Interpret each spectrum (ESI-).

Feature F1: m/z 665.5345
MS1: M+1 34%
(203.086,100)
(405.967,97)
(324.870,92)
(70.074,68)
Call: Ion formula probably C40H73O7-. Much of the strong signal is not assigned to this ion. Eluted at 7.0 min. Collision energy 30.

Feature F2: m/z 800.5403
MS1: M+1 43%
(269.248,100) C17H33O2-
(718.538,27) C39H77NO8P- (C4H2O2 lost)
Call: Ion formula probably C43H79NO10P-. This scan alone may not settle the call. (p = 0.69). Eluted at 6.3 min. Collision energy 30.

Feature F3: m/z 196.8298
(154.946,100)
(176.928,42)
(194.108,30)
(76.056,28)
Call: Likely inorganic or metal-containing ion. (p = 0.65). Eluted at 6.9 min. Collision energy 30.

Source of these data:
Sample origin: Homo sapiens
Acquired on: Thermo Q Exactive Plus Orbitrap
Method: CSH, negative mode
Time: time point 12
Material: jejunum lumen supernatant
Sample metadata: factor: Time point 12
Project: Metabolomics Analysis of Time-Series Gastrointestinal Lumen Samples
